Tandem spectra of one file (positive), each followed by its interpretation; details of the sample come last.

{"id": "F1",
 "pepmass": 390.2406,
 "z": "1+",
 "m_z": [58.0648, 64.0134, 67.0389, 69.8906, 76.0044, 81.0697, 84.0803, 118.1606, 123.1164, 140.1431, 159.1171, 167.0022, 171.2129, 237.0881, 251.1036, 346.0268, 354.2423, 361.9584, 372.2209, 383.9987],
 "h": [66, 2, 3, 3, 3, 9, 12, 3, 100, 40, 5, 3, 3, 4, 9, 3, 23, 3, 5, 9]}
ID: By mass alone: 140.1431 C9H18N+, 123.1164 C9H15+, 84.0803 C5H10N+, 81.0697 C6H9+, 58.0648 C3H8N+. Ranked ion formulas (unconfirmed): C19H37NO5P+, score 0.18. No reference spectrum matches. RT = 7.0 min

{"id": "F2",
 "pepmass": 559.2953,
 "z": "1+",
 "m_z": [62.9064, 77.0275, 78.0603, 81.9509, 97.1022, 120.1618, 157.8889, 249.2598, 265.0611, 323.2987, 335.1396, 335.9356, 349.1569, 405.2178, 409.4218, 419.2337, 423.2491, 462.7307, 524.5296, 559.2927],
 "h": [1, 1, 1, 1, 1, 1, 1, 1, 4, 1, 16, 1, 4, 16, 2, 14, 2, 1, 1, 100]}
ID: Best ion formula, uncertain: C33H45NaO4P+. This ion alone may not settle the call. RT = 12.6 min

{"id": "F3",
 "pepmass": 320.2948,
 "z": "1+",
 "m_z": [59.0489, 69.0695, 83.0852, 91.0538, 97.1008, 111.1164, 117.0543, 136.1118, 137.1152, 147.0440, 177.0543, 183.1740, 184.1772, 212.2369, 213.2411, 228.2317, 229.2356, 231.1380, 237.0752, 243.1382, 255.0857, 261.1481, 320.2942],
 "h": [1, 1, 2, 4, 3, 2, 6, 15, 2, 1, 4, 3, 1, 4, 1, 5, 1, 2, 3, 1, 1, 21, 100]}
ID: Best ion formula, uncertain: C21H38NO+. RT = 7.7 min

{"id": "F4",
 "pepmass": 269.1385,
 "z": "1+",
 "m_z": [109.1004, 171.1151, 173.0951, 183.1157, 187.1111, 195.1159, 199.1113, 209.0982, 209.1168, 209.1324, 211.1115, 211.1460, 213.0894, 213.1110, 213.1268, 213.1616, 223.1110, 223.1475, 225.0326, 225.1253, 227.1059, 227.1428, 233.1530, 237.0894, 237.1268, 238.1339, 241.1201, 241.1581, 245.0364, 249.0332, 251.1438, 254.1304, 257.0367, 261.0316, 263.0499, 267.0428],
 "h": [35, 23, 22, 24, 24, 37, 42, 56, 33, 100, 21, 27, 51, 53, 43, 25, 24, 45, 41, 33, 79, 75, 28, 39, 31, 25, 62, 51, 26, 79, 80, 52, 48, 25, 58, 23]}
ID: The ion is C14H21O5+. This scan alone may not settle the call. RT = 9.1 min

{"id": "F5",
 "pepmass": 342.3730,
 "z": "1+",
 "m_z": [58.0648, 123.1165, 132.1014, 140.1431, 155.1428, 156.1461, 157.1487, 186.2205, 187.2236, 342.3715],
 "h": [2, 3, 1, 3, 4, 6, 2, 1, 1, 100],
 "ion": ["C3H8N+", "C9H15+", "", "C9H18N+", "C10H19O+", "", "", "C12H28N+", "", "C22H48NO+ precursor"]}
ID: Best ion formula, uncertain: C22H48NO+. The call may need more than this one scan. RT = 9.0 min.
Structure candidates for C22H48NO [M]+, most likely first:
12% CCCCCCCCCC[N+](C)(C)CCCCCCCCCCO (in silico)
88% something else

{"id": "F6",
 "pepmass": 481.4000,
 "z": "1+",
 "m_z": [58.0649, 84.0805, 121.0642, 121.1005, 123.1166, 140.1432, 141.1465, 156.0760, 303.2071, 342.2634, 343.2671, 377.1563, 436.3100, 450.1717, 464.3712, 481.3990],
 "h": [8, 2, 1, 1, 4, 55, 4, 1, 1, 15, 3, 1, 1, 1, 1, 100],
 "ion": ["C3H8N+", "", "", "", "C9H15+", "C9H18N+", "", "", "", "C19H36NO4+", "", "", "", "", "", "C28H53N2O4+ precursor"]}
ID: Likely formula C28H52N2O4 ([M+H]+, ion C28H53N2O4+). Class: Fatty Acyls. RT = 6.1 min.
Structure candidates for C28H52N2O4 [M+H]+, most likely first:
30% Bis(2,2,6,6-tetramethyl-4-piperidyl)sebacate, CC1(C)CC(OC(=O)CCCCCCCCC(=O)OC2CC(C)(C)NC(C)(C)C2)CC(C)(C)N1
4% CCCCCCCC(C(=O)OC1CC(C)(C)NC(C)(C)C1)C(=O)OC1CC(C)(C)NC(C)(C)C1
66% something else

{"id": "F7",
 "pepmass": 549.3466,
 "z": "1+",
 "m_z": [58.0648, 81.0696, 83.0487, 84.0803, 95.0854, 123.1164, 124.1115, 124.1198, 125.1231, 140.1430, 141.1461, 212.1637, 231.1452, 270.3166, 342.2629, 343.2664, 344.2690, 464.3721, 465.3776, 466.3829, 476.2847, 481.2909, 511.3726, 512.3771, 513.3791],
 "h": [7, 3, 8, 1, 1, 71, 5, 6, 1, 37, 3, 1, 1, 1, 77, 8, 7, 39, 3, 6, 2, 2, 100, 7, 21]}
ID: By mass alone: 140.1430 C9H18N+, 124.1115 C8H14N+, 123.1164 C9H15+, 83.0487 C5H7O+, 58.0648 C3H8N+. No confident formula. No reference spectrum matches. RT = 8.7 min

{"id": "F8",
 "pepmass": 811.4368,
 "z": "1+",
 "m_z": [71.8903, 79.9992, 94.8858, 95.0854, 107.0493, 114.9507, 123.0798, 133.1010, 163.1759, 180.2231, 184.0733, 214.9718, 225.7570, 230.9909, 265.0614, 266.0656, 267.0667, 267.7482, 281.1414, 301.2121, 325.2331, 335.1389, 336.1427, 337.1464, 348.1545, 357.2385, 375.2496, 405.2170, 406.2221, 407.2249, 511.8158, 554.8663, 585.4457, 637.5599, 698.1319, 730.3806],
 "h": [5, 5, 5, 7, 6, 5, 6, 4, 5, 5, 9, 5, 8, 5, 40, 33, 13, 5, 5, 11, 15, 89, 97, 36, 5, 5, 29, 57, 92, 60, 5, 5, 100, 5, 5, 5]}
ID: Possibly a dimer of the ion at 406.2221. By mass alone: 123.0798 C8H11O+, 107.0493 C7H7O+, 95.0854 C7H11+. No confident formula. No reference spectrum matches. RT = 10.6 min

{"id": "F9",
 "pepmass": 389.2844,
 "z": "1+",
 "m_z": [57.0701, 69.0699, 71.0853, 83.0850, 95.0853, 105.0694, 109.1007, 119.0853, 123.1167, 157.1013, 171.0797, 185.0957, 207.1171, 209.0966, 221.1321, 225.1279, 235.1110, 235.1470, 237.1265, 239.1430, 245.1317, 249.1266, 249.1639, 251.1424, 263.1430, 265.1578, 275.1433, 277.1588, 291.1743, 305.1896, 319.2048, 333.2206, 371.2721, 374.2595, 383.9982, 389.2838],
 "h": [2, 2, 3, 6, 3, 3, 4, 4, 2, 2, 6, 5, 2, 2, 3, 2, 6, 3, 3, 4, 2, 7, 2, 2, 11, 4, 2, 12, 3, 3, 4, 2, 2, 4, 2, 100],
 "ion": ["C4H9+", "C5H9+", "C5H11+", "C6H11+", "C7H11+", "C8H9+", "C8H13+", "C9H11+", "C9H15+", "C12H13+", "C12H11O+", "C13H13O+", "C16H15+", "", "C17H17+", "", "C17H15O+", "C18H19+", "C17H17O+", "C17H19O+", "C19H17+", "C18H17O+", "C19H21+", "C18H19O+", "C19H19O+", "C19H21O+", "", "C20H21O+", "C21H23O+", "C22H25O+", "C23H27O+", "C24H29O+", "C28H35+", "C27H34O+•", "", "C28H37O+ precursor"]}
ID: Best ion formula, uncertain: C28H37O+. RT = 11.4 min.
Structure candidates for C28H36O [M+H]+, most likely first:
10% CC(C)C(C)C=CC(C)C1CC=C2C3=C(CCC21C)C1(C)C=CC(=O)C=C1C=C3 (in silico)
90% something else

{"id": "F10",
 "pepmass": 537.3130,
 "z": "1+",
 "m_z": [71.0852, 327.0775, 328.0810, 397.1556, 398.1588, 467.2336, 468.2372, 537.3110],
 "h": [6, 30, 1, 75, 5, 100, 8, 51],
 "ion": ["C5H11+", "C18H16O4P+", "", "C23H26O4P+", "", "C28H36O4P+", "", "C33H46O4P+ precursor"]}
ID: Best ion formula, uncertain: C33H46O4P+. Class: Organic phosphoric acids and derivatives. RT = 12.1 min.
Structure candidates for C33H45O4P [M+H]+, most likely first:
36% tris[4-(2-methylbutan-2-yl)phenyl] phosphate, CCC(C)(C)c1ccc(OP(=O)(Oc2ccc(C(C)(C)CC)cc2)Oc2ccc(C(C)(C)CC)cc2)cc1
10% tris[2-(2-methylbutan-2-yl)phenyl] phosphate, CCC(C)(C)c1ccccc1OP(=O)(Oc1ccccc1C(C)(C)CC)Oc1ccccc1C(C)(C)CC
4% tris(2-pentylphenyl) phosphate, CCCCCc1ccccc1OP(=O)(Oc1ccccc1CCCCC)Oc1ccccc1CCCCC
4% tris(4-pentylphenyl) phosphate, CCCCCc1ccc(OP(=O)(Oc2ccc(CCCCC)cc2)Oc2ccc(CCCCC)cc2)cc1
46% something else

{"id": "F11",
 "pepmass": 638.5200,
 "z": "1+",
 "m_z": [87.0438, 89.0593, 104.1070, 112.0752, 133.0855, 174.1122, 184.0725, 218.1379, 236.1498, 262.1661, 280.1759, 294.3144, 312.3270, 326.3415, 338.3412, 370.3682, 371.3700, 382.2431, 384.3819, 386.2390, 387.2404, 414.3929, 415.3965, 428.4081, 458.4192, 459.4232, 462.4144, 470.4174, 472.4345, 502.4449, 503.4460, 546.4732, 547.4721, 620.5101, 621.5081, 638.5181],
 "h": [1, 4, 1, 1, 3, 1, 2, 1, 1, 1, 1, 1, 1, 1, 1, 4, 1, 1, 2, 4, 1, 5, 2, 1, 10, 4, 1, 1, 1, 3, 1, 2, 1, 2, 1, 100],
 "ion": ["C4H7O2+", "", "", "", "", "C8H16NO3+", "C9H12O4+•", "C10H20NO4+", "", "", "", "C20H40N+", "", "C21H44NO+", "C22H44NO+", "", "", "C17H36NO8+", "C24H50NO2+", "", "", "C25H52NO3+", "", "C26H54NO3+", "C27H56NO4+", "", "C26H56NO5+", "", "C28H58NO4+", "C29H60NO5+", "", "", "", "", "", "C34H72NO9+ precursor"]}
ID: Best ion formula, uncertain: C34H72NO9+. The call may need more than this one scan. RT = 9.5 min

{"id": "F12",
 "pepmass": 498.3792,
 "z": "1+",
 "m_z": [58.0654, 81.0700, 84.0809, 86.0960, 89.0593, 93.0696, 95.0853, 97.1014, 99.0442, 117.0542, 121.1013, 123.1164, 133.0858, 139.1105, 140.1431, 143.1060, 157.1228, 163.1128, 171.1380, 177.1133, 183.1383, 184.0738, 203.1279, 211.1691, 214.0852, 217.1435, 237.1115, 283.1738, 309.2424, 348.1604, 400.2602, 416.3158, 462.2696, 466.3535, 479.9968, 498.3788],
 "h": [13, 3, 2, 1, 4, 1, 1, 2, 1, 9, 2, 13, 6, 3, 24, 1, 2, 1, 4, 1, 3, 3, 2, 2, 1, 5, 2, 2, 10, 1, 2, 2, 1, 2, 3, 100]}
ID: Ranked ion formulas (unconfirmed): C28H52NO6+, score 0.81. Assuming C28H52NO6+: peaks explained: 416.3158 C26H42NO3+, 309.2424 C19H33O3+, 237.1115 C13H17O4+, 217.1435 C11H21O4+, 214.0852 C13H12NO2+, 211.1691 C13H23O2+, 203.1279 C10H19O4+, 183.1383 C11H19O2+, 171.1380 C10H19O2+, 157.1228 C9H17O2+, 143.1060 C8H15O2+, 140.1431 C9H18N+, 139.1105 C9H15O+, 123.1164 C9H15+, 121.1013 C9H13+, 117.0542 C5H9O3+, 99.0442 C5H7O2+, 97.1014 C7H13+, 95.0853 C7H11+, 86.0960 C5H12N+, 84.0809 C5H10N+, 81.0700 C6H9+, 58.0654 C3H8N+. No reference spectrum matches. RT = 8.5 min

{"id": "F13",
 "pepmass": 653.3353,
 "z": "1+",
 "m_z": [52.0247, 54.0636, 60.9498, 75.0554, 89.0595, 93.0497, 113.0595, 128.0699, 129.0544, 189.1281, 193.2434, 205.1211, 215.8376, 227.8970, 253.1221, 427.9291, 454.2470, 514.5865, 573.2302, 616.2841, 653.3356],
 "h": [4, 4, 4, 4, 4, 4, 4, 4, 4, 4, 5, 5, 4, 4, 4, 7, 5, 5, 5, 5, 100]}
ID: The ion is C28H54NaO15+. This ion alone may not settle the call. RT = 6.0 min

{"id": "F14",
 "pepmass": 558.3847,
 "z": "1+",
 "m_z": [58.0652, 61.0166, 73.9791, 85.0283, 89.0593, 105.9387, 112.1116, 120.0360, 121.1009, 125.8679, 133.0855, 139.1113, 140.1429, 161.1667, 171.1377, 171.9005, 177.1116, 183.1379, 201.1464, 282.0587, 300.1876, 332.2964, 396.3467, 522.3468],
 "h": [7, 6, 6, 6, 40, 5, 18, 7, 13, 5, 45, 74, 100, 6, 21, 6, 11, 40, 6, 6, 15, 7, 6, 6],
 "ion": ["", "", "", "C4H5O2+", "C4H9O2+", "", "", "", "C9H13+", "", "C6H13O3+", "C9H15O+", "", "", "C10H19O2+", "", "C8H17O4+", "C11H19O2+", "", "", "", "", "C24H46NO3+", ""]}
ID: Best ion formula, uncertain: C26H56NO11+. RT = 7.5 min

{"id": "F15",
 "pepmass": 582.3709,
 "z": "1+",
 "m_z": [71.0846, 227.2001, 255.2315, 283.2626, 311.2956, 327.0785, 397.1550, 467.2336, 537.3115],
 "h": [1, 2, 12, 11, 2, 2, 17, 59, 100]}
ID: Losses from the precursor: C2H7N to 537.3115. Ranked ion formulas (unconfirmed): C35H53NO4P+, score 0.83. Assuming C35H53NO4P+: main product ions: 537.3115 C33H46O4P+, 467.2336 C28H36O4P+, 397.1550 C23H26O4P+. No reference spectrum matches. RT = 12.2 min

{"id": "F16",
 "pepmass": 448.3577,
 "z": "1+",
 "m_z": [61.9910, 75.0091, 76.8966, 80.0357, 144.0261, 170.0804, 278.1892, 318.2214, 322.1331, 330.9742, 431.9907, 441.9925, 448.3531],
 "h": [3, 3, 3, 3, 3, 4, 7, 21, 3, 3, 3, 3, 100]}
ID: By mass alone: 170.0804 C8H12NO3+. Ranked ion formulas (unconfirmed): C31H46NO+, score 0.40. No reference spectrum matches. RT = 11.6 min

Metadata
Source given for the study: environmental samples
Mass spectrometer: LTQ Orbitrap Elite
Study design: Coastal water and aerosol samples were collected near a sewage-polluted river mouth and at a reference site to test whether coastal water pollution transfers to air in sea spray aerosol. Non-targeted LC-MS/MS was used to find chemical links between polluted water and aerosol.
Material: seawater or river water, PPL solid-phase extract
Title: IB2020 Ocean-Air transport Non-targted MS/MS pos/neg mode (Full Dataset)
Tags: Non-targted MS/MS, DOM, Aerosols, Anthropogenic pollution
